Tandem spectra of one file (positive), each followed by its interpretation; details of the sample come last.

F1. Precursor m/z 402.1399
strong (>30%): 385.1118 367.1020 349.0920 [C17H17O8+ loss of 2 H2O + NH3] 339.1085 [C16H19O8+ loss of CH5NO2] 331.0810 321.0970 [C16H17O7+ loss of CH7NO3] 303.0866 [C16H15O6+ loss of CH9NO4] 275.0918 [C15H15O5+]
medium (5-30%): 257.0806 85.0289 [C4H5O2+]
Likely formula C17H20O10 ([M+NH4]+, ion C17H24NO10+). Elutes at 0.7 min.

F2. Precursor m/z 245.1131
strong (>30%): 245.1130 [C10H17N2O5+ precursor]
medium (5-30%): 230.0897 [C9H14N2O5+•] 186.1000
weak (<5%): 227.1023 209.0921 [C10H13N2O3+ loss of 2 H2O] 199.1080 [C9H15N2O3+ loss of CH2O2] 197.0924 [C9H13N2O3+ loss of CH4O2] 184.0843 150.0789 137.0709 [C7H9N2O+]
[M+H]+ of C10H16N2O5, probably Palythine, COC1=C(NCC(=O)O)CC(O)(CO)CC1=N. Likely class: Carboxylic acids and derivatives. Elutes at 0.7 min.
Chance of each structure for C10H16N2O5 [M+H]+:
- 0.79 Palythine, COC1=C(NCC(=O)O)CC(O)(CO)CC1=N
- 0.21 none of these

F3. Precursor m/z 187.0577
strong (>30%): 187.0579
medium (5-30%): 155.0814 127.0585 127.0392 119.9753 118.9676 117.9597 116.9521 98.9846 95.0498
Tentative composition C6H12NaO5+. Elutes at 0.8 min.

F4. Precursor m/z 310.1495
strong (>30%): 292.1394 [C12H22NO7+ loss of H2O] 278.1233 [C11H20NO7+ loss of CH4O] 260.1129 [C11H18NO6+ loss of CH6O2] 129.0549 [C6H9O3+] 116.0710 [C5H10NO2+] 111.0444 [C6H7O2+] 99.0444 [C5H7O2+] 87.0446 [C4H7O2+] 85.0291 [C4H5O2+] 83.0497 [C5H7O+]
Likely formula C12H23NO8 ([M+H]+, ion C12H24NO8+). Elutes at 0.9 min.

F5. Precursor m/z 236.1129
strong (>30%): 138.0550 [C7H8NO2+ loss of C2H10O4] 126.0551 [C6H8NO2+]
medium (5-30%): 218.1020 [C9H16NO5+ loss of H2O] 204.0867 [C8H14NO5+ loss of CH4O] 186.0761 [C8H12NO4+ loss of CH6O2] 168.0656 [C8H10NO3+ loss of CH8O3] 144.0656 [C6H10NO3+ loss of C3H8O3] 98.0605 [C5H8NO+] 96.0449 [C5H6NO+] 84.0450 [C4H6NO+]
[M+H]+ of C9H17NO6; probably Methyl 2-acetamido-2-deoxy-glucopyranoside, COC1OC(CO)C(O)C(O)C1NC(C)=O or a near isomer. Elutes at 0.9 min.

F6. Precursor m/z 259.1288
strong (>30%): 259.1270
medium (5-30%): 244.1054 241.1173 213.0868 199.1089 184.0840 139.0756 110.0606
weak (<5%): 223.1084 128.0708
Neutral losses: 2 H2O to 223.1084, C2H6O to 213.0868, C2H4O2 to 199.1089. Low-mass fragments fit 128.0708 C6H10NO2+, 110.0606 C6H8NO+. Formula: undetermined. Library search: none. Elutes at 0.9 min.

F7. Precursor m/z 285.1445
strong (>30%): 285.1446 [C13H21N2O5+ precursor]
medium (5-30%): 270.1210 [C12H18N2O5+•] 252.1105 [C12H16N2O4+•] 239.1390 [C12H19N2O3+ loss of CH2O2] 239.1030 [C11H15N2O4+ loss of C2H6O] 225.1234 [C11H17N2O3+ (piece *N=C1CC(O)(CO)CC(NC=CC)=C1OC)] 224.1157 [C11H16N2O3+•] 197.0922 [C9H13N2O3+ loss of C4H8O2]
weak (<5%): 253.1188 [C12H17N2O4+ loss of CH4O] 226.1308
[M+H]+ of C13H20N2O5, probably Palythene, CC=CNC1=C(OC)C(=NCC(=O)O)CC(O)(CO)C1. Elutes at 0.9 min.
Chance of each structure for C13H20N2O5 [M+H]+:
- 0.75 Palythene, CC=CNC1=C(OC)C(=NCC(=O)O)CC(O)(CO)C1
- 0.25 none of these

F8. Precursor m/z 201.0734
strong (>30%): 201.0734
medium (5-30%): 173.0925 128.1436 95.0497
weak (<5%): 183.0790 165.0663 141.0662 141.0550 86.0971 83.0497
Low-mass fragments fit 141.0662 C6H9N2O2+. Formula: undetermined. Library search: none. Elutes at 0.9 min.

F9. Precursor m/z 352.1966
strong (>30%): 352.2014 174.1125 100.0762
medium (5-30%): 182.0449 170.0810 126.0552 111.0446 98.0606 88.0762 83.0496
Formula candidates: C15H30NO8+ (77% of fragment height). Assuming C15H30NO8+: assigned ions: 182.0449 C8H8NO4+, 174.1125 C8H16NO3+, 170.0810 C8H12NO3+, 111.0446 C6H7O2+, 83.0496 C5H7O+. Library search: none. Elutes at 0.9 min.

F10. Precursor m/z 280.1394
strong (>30%): 262.1282 262.1046 248.1137 [C10H18NO6+ loss of CH4O] 234.1144 230.1015 212.0921 [C10H14NO4+ loss of CH8O3] 155.0335 126.0554 [C6H8NO2+] 118.0500 [C4H8NO3+] 111.0445 [C6H7O2+]
Likely formula C11H21NO7 ([M+H]+, ion C11H22NO7+). Elutes at 0.9 min.

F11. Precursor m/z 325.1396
strong (>30%): 325.1416 [C15H21N2O6+ precursor]
medium (5-30%): 308.1164 307.1653 307.1298 [C15H19N2O5+ loss of H2O] 307.0927 290.1057 289.1188 [C15H17N2O4+ loss of 2 H2O] 289.0827 279.0968
weak (<5%): 279.1349 [C14H19N2O4+ loss of CH2O2]
Likely formula C15H20N2O6 ([M+H]+, ion C15H21N2O6+). Elutes at 1.0 min.

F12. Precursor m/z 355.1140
strong (>30%): 355.1121 [C15H19N2O8+ precursor] 338.1253 338.0889 [C15H16NO8+ loss of NH3] 337.1399 337.1031 [C15H17N2O7+ loss of H2O] 319.0911 309.1074 291.0937
medium (5-30%): 320.1176 85.0290 [C4H5O2+]
Likely formula C15H18N2O8 ([M+H]+, ion C15H19N2O8+). Elutes at 1.0 min.

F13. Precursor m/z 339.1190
strong (>30%): 339.1188 [C15H19N2O7+ precursor] 321.1080 [C15H17N2O6+ loss of H2O]
medium (5-30%): 322.1378 322.0912 321.1444 303.1325 303.0968 293.1134 [C14H17N2O5+ loss of CH2O2] 275.1025 [C14H15N2O4+ loss of CH2O2 + H2O] 105.0706 [C8H9+]
Likely formula C15H18N2O7 ([M+H]+, ion C15H19N2O7+). Elutes at 1.0 min.

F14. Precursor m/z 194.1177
strong (>30%): 194.1175 [C11H16NO2+ precursor]
medium (5-30%): 176.1055 176.0698 170.9729 148.0755 [C9H10NO+ loss of C2H6O] 135.0442 [C8H7O2+ loss of C3H9N]
weak (<5%): 166.0867 [C9H12NO2+ loss of C2H4] 151.0752 [C9H11O2+ loss of C2H5N] 141.9705 121.0885 [C8H11N+•]
Likely formula C11H15NO2 ([M+H]+, ion C11H16NO2+). Elutes at 1.0 min.

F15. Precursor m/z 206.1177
strong (>30%): 206.1179 [C12H16NO2+ precursor]
medium (5-30%): 174.1127 156.0656 118.0866 [C5H12NO2+ loss of C7H4] 114.0553 [C5H8NO2+ loss of C7H8] 112.0760 [C6H10NO+ loss of C6H6O] 99.0446 [C5H7O2+]
weak (<5%): 98.0605 [C5H8NO+] 97.0288 [C5H5O2+] 88.0763 [C4H10NO+]
Tentative composition C12H16NO2+. Elutes at 1.0 min.

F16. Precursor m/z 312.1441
strong (>30%): 312.1454 [C15H22NO6+ precursor]
medium (5-30%): 295.1281 294.1360 294.0963 266.1391 [C14H20NO4+ loss of CH2O2] 266.0999 248.1278 248.0913 203.1070 [C13H15O2+] 161.0962 [C11H13O+]
Likely formula C15H21NO6 ([M+H]+, ion C15H22NO6+). Elutes at 1.1 min.

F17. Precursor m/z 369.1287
strong (>30%): 369.1308 [C16H21N2O8+ precursor] 352.1033 [C16H18NO8+ loss of NH3] 351.1192 [C16H19N2O7+ loss of H2O] 333.1068 323.1242 [C15H19N2O6+ loss of CH2O2]
medium (5-30%): 351.1553 334.0939 [C16H16NO7+ loss of H2O + NH3] 305.1122 [C12H19NO8+•] 305.0730 288.0876 [C15H14NO5+ loss of CH7NO3]
Tentative composition C16H21N2O8+. A better scan would help confirm this. Elutes at 1.1 min.

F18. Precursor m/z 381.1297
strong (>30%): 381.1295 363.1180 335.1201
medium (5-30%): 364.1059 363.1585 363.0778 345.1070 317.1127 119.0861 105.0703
Tentative composition C17H21N2O8+. Elutes at 1.1 min.

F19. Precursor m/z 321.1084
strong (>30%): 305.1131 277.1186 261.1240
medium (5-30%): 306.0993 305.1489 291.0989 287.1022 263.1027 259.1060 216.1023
Neutral losses: CH2O to 291.0989, CO2 to 277.1186. Formula: undetermined. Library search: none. Elutes at 1.1 min.

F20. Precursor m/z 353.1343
strong (>30%): 353.1359 [C16H21N2O7+ precursor] 335.1240 [C16H19N2O6+ loss of H2O]
medium (5-30%): 336.1104 335.0867 318.0981 [C16H16NO6+ loss of H2O + NH3] 317.1112 307.1279 307.0900 291.1334 289.1171 [C12H19NO7+•]
Tentative composition C16H21N2O7+. Elutes at 1.1 min.

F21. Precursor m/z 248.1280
strong (>30%): 248.1286 [C14H18NO3+ precursor]
weak (<5%): 230.1195 230.0811 216.0865 204.1389 [C13H18NO+ loss of CO2] 202.0869 [C12H12NO2+ loss of C2H6O] 153.0549 [C8H9O3+ loss of C6H9N] 111.0445 [C6H7O2+] 95.0495 [C6H7O+] 83.0498 [C5H7O+]
The ion is C14H18NO3+. Elutes at 1.1 min.

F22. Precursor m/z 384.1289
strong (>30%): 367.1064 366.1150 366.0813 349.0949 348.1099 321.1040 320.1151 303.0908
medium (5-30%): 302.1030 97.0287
Tentative composition C17H22NO9+. Elutes at 1.1 min.

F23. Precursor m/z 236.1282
strong (>30%): 236.1279 [C13H18NO3+ precursor]
medium (5-30%): 218.1170
weak (<5%): 218.0805 201.0760 190.1216 190.0861 [C11H12NO2+ loss of C2H6O] 176.1059 168.0653 [C8H10NO3+ loss of C5H8] 162.0916 [C10H12NO+ loss of C3H6O2] 126.0551 [C6H8NO2+]
Tentative composition C13H18NO3+. Elutes at 1.2 min.
Chance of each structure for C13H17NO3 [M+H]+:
- 0.10 Virosine B, O=C1C=C2CC3C(O)CC2(O1)C1CCCCN31
- 0.90 none of these

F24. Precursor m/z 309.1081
strong (>30%): 309.1094 [C14H17N2O6+ precursor] 291.0979 [C14H15N2O5+ loss of H2O]
medium (5-30%): 292.1220 291.1334 273.0873 [C14H13N2O4+ loss of 2 H2O] 263.1031 [C13H15N2O4+ loss of CH2O2] 247.1084 [C13H15N2O3+ loss of CH2O3] 140.0709 [C7H10NO2+] 126.0553 [C6H8NO2+] 124.1124 [C8H14N+]
Likely formula C14H16N2O6 ([M+H]+, ion C14H17N2O6+). Elutes at 1.2 min.
Chance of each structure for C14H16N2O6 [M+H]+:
- 0.12 Indicaxanthin, O=C([O-])C1=CC(=CC=[N+]2CCCC2C(=O)O)CC(C(=O)O)N1
- 0.88 none of these

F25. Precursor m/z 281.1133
strong (>30%): 281.1151 [C13H17N2O5+ precursor] 263.1397 263.1037 [C13H15N2O4+ loss of H2O]
medium (5-30%): 264.0854 245.1296 245.0949 236.0929 [C12H14NO4+ loss of CH3NO] 235.1102 217.0985 [C12H13N2O2+ loss of CH2O2 + H2O] 120.0813 [C8H10N+]
Likely formula C13H16N2O5 ([M+H]+, ion C13H17N2O5+). A better scan would help confirm this. Elutes at 1.2 min.

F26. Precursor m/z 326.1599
strong (>30%): 326.1608 [C16H24NO6+ precursor]
medium (5-30%): 309.1075 308.1161 308.0765 291.0970 290.1029 280.1553 [C15H22NO4+ loss of CH2O2] 280.1200 262.1090 [C14H16NO4+ loss of C2H8O2] 87.0447 [C4H7O2+]
Tentative composition C16H24NO6+. Elutes at 1.2 min.

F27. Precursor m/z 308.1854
strong (>30%): 308.1865 [C17H26NO4+ precursor]
medium (5-30%): 291.1345
weak (<5%): 291.0992 290.1063 276.1442 138.0551 [C7H8NO2+] 125.0601 [C7H9O2+] 99.0446 [C5H7O2+] 85.0290 [C4H5O2+] 83.0498 [C5H7O+]
Tentative composition C17H26NO4+. Elutes at 1.3 min.

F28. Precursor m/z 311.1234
strong (>30%): 311.1247 [C14H19N2O6+ precursor] 293.1136 [C14H17N2O5+ loss of H2O]
medium (5-30%): 294.0966 293.1489 275.1018 266.1041 [C13H16NO5+ loss of CH3NO] 265.1187 [C13H17N2O4+ loss of CH2O2] 248.0915 247.1071 209.1177 [C12H17O3+]
Likely formula C14H18N2O6 ([M+H]+, ion C14H19N2O6+). Elutes at 1.3 min.

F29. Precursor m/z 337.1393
strong (>30%): 337.1411 [C16H21N2O6+ precursor]
medium (5-30%): 320.1201 319.1291 [C16H19N2O5+ loss of H2O] 319.0915 301.1163 291.1333 291.0970 275.1037 [C14H15N2O4+ loss of C2H6O2]
weak (<5%): 319.1638 124.0766 [C7H10NO+]
Tentative composition C16H21N2O6+. Elutes at 1.3 min.

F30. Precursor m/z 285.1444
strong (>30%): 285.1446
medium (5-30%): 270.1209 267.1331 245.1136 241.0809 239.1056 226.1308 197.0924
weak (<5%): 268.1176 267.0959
Likely formula C13H20N2O5 ([M+H]+, ion C13H21N2O5+). Elutes at 1.4 min.

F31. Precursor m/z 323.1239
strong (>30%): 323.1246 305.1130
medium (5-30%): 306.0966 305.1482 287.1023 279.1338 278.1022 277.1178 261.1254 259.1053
The ion is C15H19N2O6+. Elutes at 1.5 min.

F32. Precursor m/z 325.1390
strong (>30%): 325.1403 [C15H21N2O6+ precursor] 307.1289 [C15H19N2O5+ loss of H2O]
medium (5-30%): 308.1151 307.0917 289.1172 279.1338 [C14H19N2O4+ loss of CH2O2] 279.0941 263.1029 [C13H15N2O4+ loss of C2H6O2] 262.1067 261.0846
Likely formula C15H20N2O6 ([M+H]+, ion C15H21N2O6+). Elutes at 1.5 min.

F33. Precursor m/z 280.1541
strong (>30%): 280.1549 [C15H22NO4+ precursor]
weak (<5%): 262.1443 [C15H20NO3+ loss of H2O] 262.1053 262.0715 234.1505 [C14H20NO2+ loss of CH2O2] 220.1335 [C13H18NO2+ loss of C2H4O2] 216.1028 [C13H14NO2+ loss of C2H8O2] 139.0391 [C7H7O3+] 120.0808 [C8H10N+] 111.0443 [C6H7O2+]
Tentative composition C15H22NO4+. Elutes at 1.6 min.

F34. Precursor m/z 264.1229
strong (>30%): 264.1241 [C14H18NO4+ precursor]
medium (5-30%): 246.1117 218.1174 [C13H16NO2+ loss of CH2O2]
weak (<5%): 246.0747 232.1186 220.1328 214.1064 196.0974 [C10H14NO3+ loss of C4H4O] 128.0707 [C6H10NO2+] 111.0446 [C6H7O2+]
The ion is C14H18NO4+. Elutes at 1.6 min.

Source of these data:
Instrument: Q Exactive
Preparation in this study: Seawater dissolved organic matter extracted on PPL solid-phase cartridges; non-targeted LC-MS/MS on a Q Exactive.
Sample metadata: run type: pooled QC
Title: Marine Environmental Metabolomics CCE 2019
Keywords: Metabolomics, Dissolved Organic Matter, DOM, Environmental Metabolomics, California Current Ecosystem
